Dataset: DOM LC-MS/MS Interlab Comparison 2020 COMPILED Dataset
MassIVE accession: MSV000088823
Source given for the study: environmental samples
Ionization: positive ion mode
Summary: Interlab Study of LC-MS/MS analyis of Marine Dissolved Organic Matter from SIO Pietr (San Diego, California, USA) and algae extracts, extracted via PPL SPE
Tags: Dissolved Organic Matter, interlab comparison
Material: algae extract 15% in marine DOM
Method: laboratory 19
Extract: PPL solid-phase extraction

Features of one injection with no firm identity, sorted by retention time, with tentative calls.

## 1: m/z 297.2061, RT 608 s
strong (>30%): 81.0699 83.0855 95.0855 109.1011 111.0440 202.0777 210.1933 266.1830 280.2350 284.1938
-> Ion C17H29O4+, likely [M+H]+ of C17H28O4; structure open.
Fragment ions: 81.0699 C6H9+; 83.0855 C6H11+; 95.0855 C7H11+; 109.1011 C8H13+; 111.0440 C6H7O2+

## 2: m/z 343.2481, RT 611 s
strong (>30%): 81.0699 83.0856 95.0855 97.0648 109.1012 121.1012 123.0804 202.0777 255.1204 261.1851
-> Ion C19H35O5+, likely [M+H]+ of C19H34O5; structure open.
Fragment ions: 81.0699 C6H9+; 83.0856 C6H11+; 95.0855 C7H11+; 97.0648 C6H9O+; 109.1012 C8H13+; 261.1851 C17H25O2+ (loss of C2H10O3)

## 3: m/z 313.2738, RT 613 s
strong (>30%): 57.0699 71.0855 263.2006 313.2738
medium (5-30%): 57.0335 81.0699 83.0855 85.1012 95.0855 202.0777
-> Probably MG 16:0, C19H38O4, as [M+H-H2O]+.
Fragment ions: 57.0335 C3H5O+; 57.0699 C4H9+; 71.0855 C5H11+; 81.0699 C6H9+; 83.0855 C6H11+; 85.1012 C6H13+; 95.0855 C7H11+; 313.2738 precursor

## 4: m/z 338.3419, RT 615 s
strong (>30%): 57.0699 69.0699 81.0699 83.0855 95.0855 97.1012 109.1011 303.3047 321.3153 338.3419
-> Ion C22H44NO+, likely [M+H]+ of C22H43NO; structure open. Likely class: Fatty Acyls.
Fragment ions: 57.0699 C4H9+; 69.0699 C5H9+; 81.0699 C6H9+; 83.0855 C6H11+; 95.0855 C7H11+; 97.1012 C7H13+; 109.1011 C8H13+; 303.3047 C22H39+ (loss of H2O + NH3); 321.3153 C22H41O+ (loss of NH3); 338.3419 precursor

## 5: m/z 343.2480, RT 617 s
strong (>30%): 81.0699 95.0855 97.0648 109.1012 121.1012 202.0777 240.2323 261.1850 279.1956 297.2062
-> Ion formula probably C19H35O5+.
Fragment ions: 81.0699 C6H9+; 95.0855 C7H11+; 97.0648 C6H9O+; 109.1012 C8H13+; 261.1850 C17H25O2+ (loss of C2H10O3); 279.1956 C17H27O3+ (loss of C2H8O2); 297.2062 C17H29O4+ (loss of C2H6O)

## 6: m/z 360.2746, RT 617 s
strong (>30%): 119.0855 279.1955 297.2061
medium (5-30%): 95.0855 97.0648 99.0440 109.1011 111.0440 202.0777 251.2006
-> Ion C19H38NO5+, likely [M+NH4]+ of C19H34O5; structure open.
Fragment ions: 95.0855 C7H11+; 97.0648 C6H9O+; 99.0440 C5H7O2+; 109.1011 C8H13+; 111.0440 C6H7O2+; 119.0855 C9H11+; 251.2006 C16H27O2+; 279.1955 C17H27O3+ (loss of C2H11NO2); 297.2061 C17H29O4+ (loss of C2H9NO)

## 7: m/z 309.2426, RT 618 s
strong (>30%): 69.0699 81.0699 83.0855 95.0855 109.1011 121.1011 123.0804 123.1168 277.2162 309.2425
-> A weak lead: FA 18:3;O methyl ester, C19H32O3, [M+H]+.
Fragment ions: 69.0699 C5H9+; 81.0699 C6H9+; 83.0855 C6H11+; 95.0855 C7H11+; 109.1011 C8H13+; 123.1168 C9H15+; 277.2162 C18H29O2+ (loss of CH4O); 309.2425 precursor

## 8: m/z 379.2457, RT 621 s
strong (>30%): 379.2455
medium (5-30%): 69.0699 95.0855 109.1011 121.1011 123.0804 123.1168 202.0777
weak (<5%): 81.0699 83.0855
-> The ion is C20H36NaO5+. Another ion of the same compound would help confirm this.
Fragment ions: 69.0699 C5H9+; 81.0699 C6H9+; 83.0855 C6H11+; 95.0855 C7H11+; 109.1011 C8H13+; 123.1168 C9H15+; 379.2455 precursor

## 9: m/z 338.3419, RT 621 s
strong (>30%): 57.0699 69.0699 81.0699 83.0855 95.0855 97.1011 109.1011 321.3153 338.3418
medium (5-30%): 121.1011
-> Ion C22H44NO+, likely [M+H]+ of C22H43NO; structure open.
Fragment ions: 57.0699 C4H9+; 69.0699 C5H9+; 81.0699 C6H9+; 83.0855 C6H11+; 95.0855 C7H11+; 97.1011 C7H13+; 109.1011 C8H13+; 321.3153 C22H41O+ (loss of NH3); 338.3418 precursor

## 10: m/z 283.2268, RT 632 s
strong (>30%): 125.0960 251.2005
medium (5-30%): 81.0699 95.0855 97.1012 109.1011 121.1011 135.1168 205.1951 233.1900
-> A weak lead: FA 16:2;O methyl ester, C17H30O3, [M+H]+.
Fragment ions: 81.0699 C6H9+; 95.0855 C7H11+; 97.1012 C7H13+; 109.1011 C8H13+; 125.0960 C8H13O+; 135.1168 C10H15+; 205.1951 C15H25+ (loss of C2H6O3); 233.1900 C16H25O+ (loss of CH6O2); 251.2005 C16H27O2+ (loss of CH4O)

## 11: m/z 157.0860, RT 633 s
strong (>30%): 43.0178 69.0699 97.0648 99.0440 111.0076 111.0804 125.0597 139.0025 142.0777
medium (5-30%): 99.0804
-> Ion C8H13O3+, likely [M+H]+ of C8H12O3; structure open.
Fragment ions: 43.0178 C2H3O+; 69.0699 C5H9+ (loss of C3H4O3); 97.0648 C6H9O+ (loss of C2H4O2); 99.0440 C5H7O2+ (loss of C3H6O); 99.0804 C6H11O+ (loss of C2H2O2); 111.0804 C7H11O+ (loss of CH2O2); 125.0597 C7H9O2+ (loss of CH4O)

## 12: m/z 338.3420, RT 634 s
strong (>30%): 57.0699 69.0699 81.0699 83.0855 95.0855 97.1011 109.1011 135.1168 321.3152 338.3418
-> Ion C22H44NO+, likely [M+H]+ of C22H43NO; structure open.
Fragment ions: 57.0699 C4H9+; 69.0699 C5H9+; 81.0699 C6H9+; 83.0855 C6H11+; 95.0855 C7H11+; 97.1011 C7H13+; 109.1011 C8H13+; 135.1168 C10H15+; 321.3152 C22H41O+ (loss of NH3); 338.3418 precursor

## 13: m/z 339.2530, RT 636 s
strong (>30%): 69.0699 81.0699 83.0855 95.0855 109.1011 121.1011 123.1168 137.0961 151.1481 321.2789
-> The ion is C20H35O4+.
Fragment ions: 69.0699 C5H9+; 81.0699 C6H9+; 83.0855 C6H11+; 95.0855 C7H11+; 109.1011 C8H13+; 123.1168 C9H15+; 137.0961 C9H13O+; 151.1481 C11H19+

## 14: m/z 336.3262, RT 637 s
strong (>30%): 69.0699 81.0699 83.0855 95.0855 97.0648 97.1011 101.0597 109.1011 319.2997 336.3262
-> A weak lead: FA 22:2 amide, C22H41NO, [M+H]+.
Fragment ions: 69.0699 C5H9+; 81.0699 C6H9+; 83.0855 C6H11+; 95.0855 C7H11+; 97.0648 C6H9O+; 97.1011 C7H13+; 109.1011 C8H13+; 319.2997 C22H39O+ (loss of NH3); 336.3262 precursor

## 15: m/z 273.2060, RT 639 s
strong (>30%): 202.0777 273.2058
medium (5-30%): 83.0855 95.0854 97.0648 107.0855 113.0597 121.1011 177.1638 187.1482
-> The ion is C15H29O4+.
Fragment ions: 83.0855 C6H11+; 95.0854 C7H11+; 97.0648 C6H9O+; 107.0855 C8H11+; 113.0597 C6H9O2+; 177.1638 C13H21+ (loss of C2H8O4); 187.1482 C14H19+ (loss of CH10O4); 273.2058 precursor
